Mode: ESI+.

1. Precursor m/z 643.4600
57.0704 70 C4H9+
59.0497 23 C3H7O+
71.0859 86 C5H11+
83.0858 15 C6H11+
85.1014 100 C6H13+
87.0443 8 C4H7O2+
89.0599 37 C4H9O2+
99.1168 9 C7H15+
117.0910 11 C6H13O2+
125.0000 15 C2H6O4P+
133.0861 17 C6H13O3+
169.0262 11 C4H10O5P+
231.0630 8 C6H16O7P+
447.3466 7
Interpretation: Ion formula probably C32H68O10P+. RT = 6.3 min.
Structure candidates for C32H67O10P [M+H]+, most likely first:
- bis[2-[2-(2-decoxyethoxy)ethoxy]ethyl] hydrogen phosphate, CCCCCCCCCCOCCOCCOCCOP(=O)(O)OCCOCCOCCOCCCCCCCCCC, p=0.44
- none of these, p=0.56

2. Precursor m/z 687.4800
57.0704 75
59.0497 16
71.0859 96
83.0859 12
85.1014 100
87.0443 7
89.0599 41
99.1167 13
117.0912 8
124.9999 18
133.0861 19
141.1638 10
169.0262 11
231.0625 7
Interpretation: Low-mass fragments fit 141.1638 C10H21+, 99.1167 C7H15+, 89.0599 C4H9O2+, 87.0443 C4H7O2+, 85.1014 C6H13+, 83.0859 C6H11+, 71.0859 C5H11+, 59.0497 C3H7O+, 57.0704 C4H9+. Often a marker: 89.0599 (polyethylene glycol unit); isomers are possible. Tentative formulas, best first: C39H68NaO8+ (100% of fragment height). RT = 6.2 min

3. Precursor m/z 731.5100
57.0704 75 C4H9+
59.0497 13 C3H7O+
71.0859 96 C5H11+
83.0857 17 C6H11+
85.1014 100 C6H13+
87.0443 12 C4H7O2+
89.0599 49 C4H9O2+
99.1171 10 C7H15+
117.0910 10 C6H13O2+
125.0004 20 C2H6O4P+
133.0860 19 C6H13O3+
169.0262 15 C4H10O5P+
447.3472 11
687.4699 8
Interpretation: Tentatively CCCCCCCCCCOCCOCCOCCOCCOP(=O)(O)OCCOCCOCCOCCOCCCCCCCCCC or a related isomer (C36H75O12P, [M+H]+). RT = 6.2 min.
Structure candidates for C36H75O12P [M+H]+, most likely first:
- CCCCCCCCCCOCCOCCOCCOCCOP(=O)(O)OCCOCCOCCOCCOCCCCCCCCCC, p=0.64
- none of these, p=0.36

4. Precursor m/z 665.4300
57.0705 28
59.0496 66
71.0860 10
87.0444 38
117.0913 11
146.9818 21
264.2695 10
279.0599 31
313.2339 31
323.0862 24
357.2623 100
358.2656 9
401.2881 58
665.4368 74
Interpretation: Low-mass fragments fit 87.0444 C4H7O2+, 71.0860 C5H11+, 59.0496 C3H7O+, 57.0705 C4H9+. RT = 6.3 min

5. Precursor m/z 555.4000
57.0704 75 C4H9+
59.0496 19 C3H7O+
71.0858 88 C5H11+
73.0288 8 C3H5O2+
83.0856 17 C6H11+
85.1013 100 C6H13+
87.0442 47 C4H7O2+
89.0598 66
98.9842 16 H4O4P+
124.9999 30 C2H6O4P+
133.0860 50
231.0638 22 C6H16O7P+
415.2450 14 C18H40O8P+
555.4006 13 C28H60O8P+ (precursor)
Interpretation: Tentatively bis[2-(2-decoxyethoxy)ethyl] hydrogen phosphate, CCCCCCCCCCOCCOCCOP(=O)(O)OCCOCCOCCCCCCCCCC or a related isomer (C28H59O8P, [M+H]+). Likely class: Organic phosphoric acids and derivatives. RT = 6.2 min.
Structure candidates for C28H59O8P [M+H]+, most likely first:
- bis[2-(2-decoxyethoxy)ethyl] hydrogen phosphate, CCCCCCCCCCOCCOCCOP(=O)(O)OCCOCCOCCCCCCCCCC, p=0.26
- CCCCCCCCCCCCCCCCCCCCOCCOCCOCCOCCOP(=O)(O)O, p=0.06
- none of these, p=0.68

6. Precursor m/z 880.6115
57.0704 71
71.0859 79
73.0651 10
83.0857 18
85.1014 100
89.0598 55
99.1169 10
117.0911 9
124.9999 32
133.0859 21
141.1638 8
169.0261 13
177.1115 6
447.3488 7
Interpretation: Low-mass fragments fit 141.1638 C10H21+, 99.1169 C7H15+, 89.0598 C4H9O2+, 85.1014 C6H13+, 83.0857 C6H11+, 73.0651 C4H9O+, 71.0859 C5H11+, 57.0704 C4H9+. Often a marker: 89.0598 (polyethylene glycol unit); isomers are possible. RT = 6.2 min

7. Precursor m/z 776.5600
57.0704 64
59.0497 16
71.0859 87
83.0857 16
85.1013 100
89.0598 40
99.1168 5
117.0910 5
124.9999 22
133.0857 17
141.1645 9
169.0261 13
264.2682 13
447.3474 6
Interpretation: Low-mass fragments fit 141.1645 C10H21+, 99.1168 C7H15+, 89.0598 C4H9O2+, 85.1013 C6H13+, 83.0857 C6H11+, 71.0859 C5H11+, 59.0497 C3H7O+, 57.0704 C4H9+. Often a marker: 89.0598 (polyethylene glycol unit); isomers are possible. RT = 6.2 min

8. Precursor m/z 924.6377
57.0704 69 C4H9+
71.0859 89 C5H11+
73.0651 15 C4H9O+
83.0857 18 C6H11+
85.1013 100 C6H13+
89.0598 53 C4H9O2+
99.1169 12 C7H15+
117.0913 10 C6H13O2+
124.9999 31 C2H6O4P+
133.0859 25 C6H13O3+
141.1638 10 C10H21+
169.0260 14 C4H10O5P+
177.1118 9 C8H17O4+
447.3501 7
Interpretation: Tentatively CCCCCCCCCCOCCOCCOCCOCCOCCOCCOP(=O)(O)OCCOCCOCCOCCOCCOCCOCCCCCCCCCC or a related isomer (C44H91O16P, [M+NH4]+). RT = 6.2 min.
Structure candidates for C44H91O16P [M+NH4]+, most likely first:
- CCCCCCCCCCOCCOCCOCCOCCOCCOCCOP(=O)(O)OCCOCCOCCOCCOCCOCCOCCCCCCCCCC, p=0.53
- none of these, p=0.47

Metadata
Mass spectrometer: Q Exactive
Method: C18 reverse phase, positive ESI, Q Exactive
Run type: medium control
Extract: ethanol-water (9:1)
